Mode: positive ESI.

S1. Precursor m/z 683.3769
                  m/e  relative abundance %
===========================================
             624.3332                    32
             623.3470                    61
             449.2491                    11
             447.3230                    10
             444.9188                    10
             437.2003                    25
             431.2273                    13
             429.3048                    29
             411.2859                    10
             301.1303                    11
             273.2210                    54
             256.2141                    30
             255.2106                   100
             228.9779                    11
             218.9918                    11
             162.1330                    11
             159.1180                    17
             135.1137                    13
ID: No confident match or formula. RT = 6.8 min

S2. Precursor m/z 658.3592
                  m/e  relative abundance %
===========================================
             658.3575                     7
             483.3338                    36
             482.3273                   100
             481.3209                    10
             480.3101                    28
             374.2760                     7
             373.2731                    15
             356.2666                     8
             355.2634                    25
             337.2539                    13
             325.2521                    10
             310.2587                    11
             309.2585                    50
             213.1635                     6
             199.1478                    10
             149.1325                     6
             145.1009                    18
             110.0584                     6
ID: Best ion formula, uncertain: C36H52NO10+. The call may need more than this one scan. Estimated probability 0.58. RT = 6.2 min.
Peak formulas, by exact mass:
  145.1009 = C11H13+
  149.1325 = C11H17+
  199.1478 = C15H19+
  213.1635 = C16H21+
  309.2585 = C23H33+
  325.2521 = C23H33O+
  355.2634 = C24H35O2+
  373.2731 = C24H37O3+
  480.3101 = C30H42NO4+
  482.3273 = C30H44NO4+
  483.3338 = C30H45NO4+•
  658.3575 = C36H52NO10+ (precursor)

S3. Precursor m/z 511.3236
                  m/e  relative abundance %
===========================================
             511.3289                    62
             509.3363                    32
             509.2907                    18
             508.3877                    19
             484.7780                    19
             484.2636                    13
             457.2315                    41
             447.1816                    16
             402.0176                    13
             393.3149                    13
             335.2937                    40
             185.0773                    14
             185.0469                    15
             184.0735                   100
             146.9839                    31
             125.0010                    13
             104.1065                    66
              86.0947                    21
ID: By mass alone: 104.1065 C5H14NO+. RT = 7.3 min

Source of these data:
Source: Homo sapiens
MS platform: maXis 4G
Preparation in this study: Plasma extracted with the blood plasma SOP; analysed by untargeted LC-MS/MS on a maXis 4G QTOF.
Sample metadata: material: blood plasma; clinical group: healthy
Title: Nobel twin study blood plasma
